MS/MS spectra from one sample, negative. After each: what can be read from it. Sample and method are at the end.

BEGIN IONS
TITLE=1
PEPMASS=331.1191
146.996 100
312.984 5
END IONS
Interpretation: Tentative formulas, best first: C10H25N2O6P2- (66% of fragment height). tR 11.8 min. CE 35.

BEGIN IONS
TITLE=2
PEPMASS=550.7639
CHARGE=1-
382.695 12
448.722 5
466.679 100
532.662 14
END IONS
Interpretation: Reads as inorganic or metal-containing ion. tR 11.4 min. CE 35.

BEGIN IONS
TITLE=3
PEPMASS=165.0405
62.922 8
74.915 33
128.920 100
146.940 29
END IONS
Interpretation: Tentative composition C5H9O6-. Some main peaks are unassigned, so the spectrum may be mixed. tR 12.8 min. CE 35.

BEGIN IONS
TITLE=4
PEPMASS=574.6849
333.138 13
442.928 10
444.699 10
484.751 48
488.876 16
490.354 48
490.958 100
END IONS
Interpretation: Reads as inorganic or metal-containing ion. tR 11.1 min. CE 35.

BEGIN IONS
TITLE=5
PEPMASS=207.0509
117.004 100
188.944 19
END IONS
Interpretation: Tentative composition C7H11O7-. Another ion of the same compound would help confirm this. tR 12.3 min. CE 35.

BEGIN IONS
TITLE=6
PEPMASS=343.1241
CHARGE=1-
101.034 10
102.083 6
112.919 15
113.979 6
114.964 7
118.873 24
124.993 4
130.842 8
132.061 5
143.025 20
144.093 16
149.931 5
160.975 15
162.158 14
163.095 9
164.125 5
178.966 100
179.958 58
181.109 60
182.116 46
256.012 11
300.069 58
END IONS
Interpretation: Tentative composition C12H23O11-. A better scan would help confirm this. Some main peaks are unassigned, so the spectrum may be mixed. tR 12.4 min. CE 35.

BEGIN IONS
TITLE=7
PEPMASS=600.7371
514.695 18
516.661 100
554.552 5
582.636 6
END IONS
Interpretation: Reads as inorganic or metal-containing ion. tR 11.4 min. CE 35.

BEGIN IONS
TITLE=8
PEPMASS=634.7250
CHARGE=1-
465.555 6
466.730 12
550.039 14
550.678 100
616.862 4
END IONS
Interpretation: Reads as inorganic or metal-containing ion. tR 11.3 min. CE 35.

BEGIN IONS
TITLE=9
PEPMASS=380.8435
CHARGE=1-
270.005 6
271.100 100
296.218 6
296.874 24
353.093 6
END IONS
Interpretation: Reads as inorganic or metal-containing ion. A better scan would help confirm this. tR 11.1 min. CE 35.

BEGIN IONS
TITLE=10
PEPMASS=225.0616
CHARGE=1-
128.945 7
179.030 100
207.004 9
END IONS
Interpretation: Tentative composition C7H13O8-. A better scan would help confirm this. Some main peaks are unassigned, so the spectrum may be mixed. tR 12.1 min. CE 35.

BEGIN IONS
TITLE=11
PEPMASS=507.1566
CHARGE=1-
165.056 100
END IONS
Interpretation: [M-H]- of C23H24N8O4S; a weak lead is COc1ccc(-c2nc(N3CCOCC3)c3sc(CN(C)c4ncc(C(=O)NO)cn4)cc3n2)cn1 or something close to it. tR 12.7 min. CE 35.
Chance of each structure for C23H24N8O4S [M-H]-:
  COc1ccc(-c2nc(N3CCOCC3)c3sc(CN(C)c4ncc(C(=O)NO)cn4)cc3n2)cn1: 49%
  none of these: 51%

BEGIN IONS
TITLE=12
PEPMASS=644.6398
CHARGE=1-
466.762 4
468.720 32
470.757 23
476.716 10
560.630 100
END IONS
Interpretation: Reads as inorganic or metal-containing ion. tR 11.0 min. CE 35.

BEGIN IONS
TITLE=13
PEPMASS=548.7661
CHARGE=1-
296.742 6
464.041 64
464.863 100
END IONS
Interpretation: Reads as inorganic or metal-containing ion. tR 11.1 min. CE 35.

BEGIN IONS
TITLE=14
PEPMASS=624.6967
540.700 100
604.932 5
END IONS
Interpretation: Reads as inorganic or metal-containing ion. tR 11.6 min. CE 35.

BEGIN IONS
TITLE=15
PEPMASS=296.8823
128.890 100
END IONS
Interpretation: Reads as inorganic or metal-containing ion. A better scan would help confirm this. tR 11.1 min. CE 35.

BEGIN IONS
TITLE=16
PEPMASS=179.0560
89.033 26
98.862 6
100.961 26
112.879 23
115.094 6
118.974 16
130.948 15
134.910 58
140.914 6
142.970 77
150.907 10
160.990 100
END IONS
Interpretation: Tentative composition C6H11O6-. Some main peaks are unassigned, so the spectrum may be mixed. tR 12.2 min. CE 35.

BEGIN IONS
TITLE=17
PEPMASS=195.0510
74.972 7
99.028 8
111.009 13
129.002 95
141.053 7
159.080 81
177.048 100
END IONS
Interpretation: Tentative composition C6H11O7-. Some main peaks are unassigned, so the spectrum may be mixed. tR 12.0 min. CE 35.

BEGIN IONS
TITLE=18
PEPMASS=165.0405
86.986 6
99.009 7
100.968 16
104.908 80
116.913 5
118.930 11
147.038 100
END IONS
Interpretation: Tentative composition C5H9O6-. Some main peaks are unassigned, so the spectrum may be mixed. tR 12.1 min. CE 35.

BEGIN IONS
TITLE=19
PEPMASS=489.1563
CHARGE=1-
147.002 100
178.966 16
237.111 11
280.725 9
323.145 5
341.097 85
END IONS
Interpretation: Not annotated. tR 12.1 min. CE 35.

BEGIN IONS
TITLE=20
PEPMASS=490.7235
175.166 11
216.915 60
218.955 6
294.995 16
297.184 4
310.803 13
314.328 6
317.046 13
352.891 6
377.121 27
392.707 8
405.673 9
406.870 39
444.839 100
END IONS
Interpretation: Reads as inorganic or metal-containing ion. tR 11.1 min. CE 35.

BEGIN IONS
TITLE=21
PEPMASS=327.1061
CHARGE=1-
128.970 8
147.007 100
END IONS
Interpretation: No annotation. The spectrum may be mixed. tR 12.1 min. CE 35.

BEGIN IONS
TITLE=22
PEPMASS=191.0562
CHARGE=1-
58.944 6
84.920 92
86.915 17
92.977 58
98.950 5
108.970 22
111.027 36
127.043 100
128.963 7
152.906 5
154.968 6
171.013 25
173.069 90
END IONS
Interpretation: Tentative composition C7H11O6-. Some main peaks are unassigned, so the spectrum may be mixed. The spectrum may be mixed. tR 13.3 min. CE 35.

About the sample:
Listed for the study as a whole: Petroselinum crispum, blank sample
Instrument: LTQ-FT (Thermo Fisher Scientific)
Sample metadata: treatment: greenhouse grown, 15N labeled; cultivar: Paramount; tissue: shoot; organism: Petroselinum crispum
Project: LC-MS analysis of parsley
Accession: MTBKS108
